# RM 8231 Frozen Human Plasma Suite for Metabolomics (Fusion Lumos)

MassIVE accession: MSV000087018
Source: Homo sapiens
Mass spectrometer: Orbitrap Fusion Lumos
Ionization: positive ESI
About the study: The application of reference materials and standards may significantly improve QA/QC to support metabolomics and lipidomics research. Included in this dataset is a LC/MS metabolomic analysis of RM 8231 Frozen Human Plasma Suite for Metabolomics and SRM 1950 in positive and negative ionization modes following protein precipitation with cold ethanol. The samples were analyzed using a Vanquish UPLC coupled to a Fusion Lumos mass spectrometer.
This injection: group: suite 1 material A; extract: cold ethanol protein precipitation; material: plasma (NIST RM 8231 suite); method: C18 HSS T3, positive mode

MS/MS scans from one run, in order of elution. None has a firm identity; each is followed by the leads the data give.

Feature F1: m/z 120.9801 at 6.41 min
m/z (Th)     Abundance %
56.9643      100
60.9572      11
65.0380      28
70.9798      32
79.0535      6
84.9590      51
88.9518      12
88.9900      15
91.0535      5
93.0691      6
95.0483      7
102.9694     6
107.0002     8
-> Reads as calcium adduct ion (CaCH5O4+). Confidence 0.56.

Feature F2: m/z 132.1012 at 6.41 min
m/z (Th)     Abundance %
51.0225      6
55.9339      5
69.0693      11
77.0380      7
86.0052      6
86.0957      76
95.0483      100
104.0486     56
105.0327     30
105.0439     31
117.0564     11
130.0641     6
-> Composition C6H14NO2+; not identified further. Possibly formed in the source.

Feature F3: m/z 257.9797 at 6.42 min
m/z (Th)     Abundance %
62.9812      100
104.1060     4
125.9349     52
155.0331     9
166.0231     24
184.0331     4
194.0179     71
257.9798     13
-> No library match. No formula scored well. By mass alone: 166.0231 C6H4N3O3+.

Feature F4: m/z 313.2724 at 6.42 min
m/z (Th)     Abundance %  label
55.0536      9            C4H7+
57.0329      33           C3H5O+
57.0693      100          C4H9+
67.0536      13           C5H7+
69.0691      18           C5H9+
71.0848      61           C5H11+
81.0689      20           C6H9+
83.0846      16           C6H11+
85.0278      5            C4H5O2+
85.1003      32           C6H13+
89.0589      5
91.0566      5
95.0845      29           C7H11+
97.1002      9            C7H13+
109.1001     15           C8H13+
123.1161     6            C9H15+
257.2466     5            C16H33O2+ (C3H4O lost)
266.9985     8
283.0289     29
299.0600     82
300.0609     12
313.2721     37           C19H37O3+ (precursor)
-> Tentatively the lipid MG 16:0 (C19H38O4, [M+H-H2O]+). Confidence 0.63.

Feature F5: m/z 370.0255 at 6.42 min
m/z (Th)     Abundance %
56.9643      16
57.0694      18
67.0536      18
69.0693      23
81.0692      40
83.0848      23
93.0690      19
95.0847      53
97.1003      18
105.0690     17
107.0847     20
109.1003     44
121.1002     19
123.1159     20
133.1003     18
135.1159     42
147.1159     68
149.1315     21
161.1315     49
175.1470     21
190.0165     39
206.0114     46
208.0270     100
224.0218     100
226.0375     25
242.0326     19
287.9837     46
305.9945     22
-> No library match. No formula scored well. By mass alone: 161.1315 C12H17+, 149.1315 C11H17+, 147.1159 C11H15+, 135.1159 C10H15+, 133.1003 C10H13+, 123.1159 C9H15+, 121.1002 C9H13+, 109.1003 C8H13+, 107.0847 C8H11+, 105.0690 C8H9+, 97.1003 C7H13+, 95.0847 C7H11+, 93.0690 C7H9+, 83.0848 C6H11+, 81.0692 C6H9+, 69.0693 C5H9+, 67.0536 C5H7+, 57.0694 C4H9+.

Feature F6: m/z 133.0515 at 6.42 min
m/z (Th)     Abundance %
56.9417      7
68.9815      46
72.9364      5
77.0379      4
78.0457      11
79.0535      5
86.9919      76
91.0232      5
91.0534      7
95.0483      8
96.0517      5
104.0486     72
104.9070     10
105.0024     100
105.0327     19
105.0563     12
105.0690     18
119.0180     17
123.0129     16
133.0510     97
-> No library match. No formula scored well. Losses from the precursor: CO to 105.0563. By mass alone: 104.0486 C7H6N+, 91.0534 C7H7+.

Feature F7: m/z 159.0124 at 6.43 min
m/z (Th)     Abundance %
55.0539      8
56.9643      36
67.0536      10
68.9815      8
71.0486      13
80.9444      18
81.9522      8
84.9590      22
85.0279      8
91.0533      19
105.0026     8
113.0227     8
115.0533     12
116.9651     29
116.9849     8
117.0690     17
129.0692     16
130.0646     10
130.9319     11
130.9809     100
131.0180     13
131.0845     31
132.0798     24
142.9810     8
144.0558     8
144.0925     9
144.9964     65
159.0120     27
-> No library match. No formula scored well. Losses from the precursor: CO to 131.0180, C2H4 to 130.9809, C3H6 to 116.9651. By mass alone: 85.0279 C4H5O2+, 71.0486 C4H7O+, 67.0536 C5H7+, 55.0539 C4H7+.

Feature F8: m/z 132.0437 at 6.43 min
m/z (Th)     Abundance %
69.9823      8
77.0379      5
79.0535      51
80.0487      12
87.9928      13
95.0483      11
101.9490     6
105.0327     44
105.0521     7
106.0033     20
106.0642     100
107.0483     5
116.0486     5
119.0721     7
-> Ion formula probably C8H6NO+. Some main peaks are unassigned, so the spectrum may be mixed.

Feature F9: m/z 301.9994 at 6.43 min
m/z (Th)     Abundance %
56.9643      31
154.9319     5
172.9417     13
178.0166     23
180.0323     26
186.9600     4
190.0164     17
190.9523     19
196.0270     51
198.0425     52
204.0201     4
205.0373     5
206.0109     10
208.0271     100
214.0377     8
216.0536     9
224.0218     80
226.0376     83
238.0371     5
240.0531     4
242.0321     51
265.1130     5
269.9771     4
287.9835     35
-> Reads as calcium adduct ion (CaC9H12NO6S+). Confidence 0.65.

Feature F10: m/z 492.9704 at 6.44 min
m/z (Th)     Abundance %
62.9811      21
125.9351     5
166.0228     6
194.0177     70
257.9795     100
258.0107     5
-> Likely inorganic or metal-containing ion. Confidence 0.80.

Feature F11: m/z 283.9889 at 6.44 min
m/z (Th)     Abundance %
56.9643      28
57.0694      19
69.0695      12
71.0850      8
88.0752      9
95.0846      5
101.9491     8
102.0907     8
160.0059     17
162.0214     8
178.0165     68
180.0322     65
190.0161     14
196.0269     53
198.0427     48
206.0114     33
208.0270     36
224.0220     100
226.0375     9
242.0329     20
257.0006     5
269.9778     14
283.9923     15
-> Reads as calcium adduct ion (CaC9H10NO5S+). Confidence 0.56.

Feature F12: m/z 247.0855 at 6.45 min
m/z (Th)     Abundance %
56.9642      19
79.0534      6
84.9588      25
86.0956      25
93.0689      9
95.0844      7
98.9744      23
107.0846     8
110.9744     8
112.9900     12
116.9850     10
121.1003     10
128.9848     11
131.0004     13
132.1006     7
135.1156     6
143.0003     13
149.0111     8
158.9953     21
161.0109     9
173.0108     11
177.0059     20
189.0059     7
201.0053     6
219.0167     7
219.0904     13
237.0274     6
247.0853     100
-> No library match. No formula scored well. Losses from the precursor: CO to 219.0904. By mass alone: 135.1156 C10H15+, 132.1006 C6H14NO2+, 121.1003 C9H13+, 107.0846 C8H11+, 95.0844 C7H11+, 93.0689 C7H9+, 86.0956 C5H12N+, 79.0534 C6H7+. Commonly read as 86.0956 (leucine or isoleucine immonium), though other structures fit.

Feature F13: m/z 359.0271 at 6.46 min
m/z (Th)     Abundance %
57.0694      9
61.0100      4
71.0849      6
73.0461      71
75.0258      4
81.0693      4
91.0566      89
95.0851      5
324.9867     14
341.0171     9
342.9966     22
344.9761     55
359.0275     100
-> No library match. No formula scored well. By mass alone: 95.0851 C7H11+, 71.0849 C5H11+, 57.0694 C4H9+.

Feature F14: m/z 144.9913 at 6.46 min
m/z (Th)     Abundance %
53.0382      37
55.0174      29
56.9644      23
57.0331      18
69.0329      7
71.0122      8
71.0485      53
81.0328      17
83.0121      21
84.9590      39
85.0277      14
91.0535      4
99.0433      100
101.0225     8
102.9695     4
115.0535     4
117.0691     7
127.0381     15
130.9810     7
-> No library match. No formula scored well. By mass alone: 83.0121 C4H3O2+, 71.0122 C3H3O2+.

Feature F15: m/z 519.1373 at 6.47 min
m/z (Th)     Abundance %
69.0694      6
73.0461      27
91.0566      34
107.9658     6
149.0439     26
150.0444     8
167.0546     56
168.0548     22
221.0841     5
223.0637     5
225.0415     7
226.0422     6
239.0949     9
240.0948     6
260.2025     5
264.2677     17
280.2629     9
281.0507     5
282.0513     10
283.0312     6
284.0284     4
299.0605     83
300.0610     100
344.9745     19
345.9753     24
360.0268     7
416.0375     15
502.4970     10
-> Likely siloxane background ion. This scan alone may not settle the call. Confidence 0.93.

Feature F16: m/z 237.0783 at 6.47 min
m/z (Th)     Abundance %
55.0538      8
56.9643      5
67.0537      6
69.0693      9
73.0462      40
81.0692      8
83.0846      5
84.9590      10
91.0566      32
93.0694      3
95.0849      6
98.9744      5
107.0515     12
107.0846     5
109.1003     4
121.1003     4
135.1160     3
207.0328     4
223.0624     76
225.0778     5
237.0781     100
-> Likely siloxane background ion. Confidence 0.95.

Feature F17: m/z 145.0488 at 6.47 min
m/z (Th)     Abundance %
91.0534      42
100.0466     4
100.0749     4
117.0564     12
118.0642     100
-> Ion formula probably C6H9O4+. This scan alone may not settle the call. Some main peaks are unassigned, so the spectrum may be mixed.

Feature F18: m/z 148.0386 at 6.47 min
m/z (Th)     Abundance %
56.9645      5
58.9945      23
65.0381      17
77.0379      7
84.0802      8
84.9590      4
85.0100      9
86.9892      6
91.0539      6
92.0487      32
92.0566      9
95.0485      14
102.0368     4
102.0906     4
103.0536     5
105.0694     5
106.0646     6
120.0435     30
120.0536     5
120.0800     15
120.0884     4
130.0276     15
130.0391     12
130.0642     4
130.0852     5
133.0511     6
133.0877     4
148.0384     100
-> Composition C8H6NO2+; not identified further.

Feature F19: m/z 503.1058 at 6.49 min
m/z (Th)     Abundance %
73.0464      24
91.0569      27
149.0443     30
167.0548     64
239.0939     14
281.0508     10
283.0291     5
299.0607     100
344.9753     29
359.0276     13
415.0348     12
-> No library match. No formula scored well. By mass alone: 167.0548 C6H7N4O2+, 149.0443 C6H5N4O+.
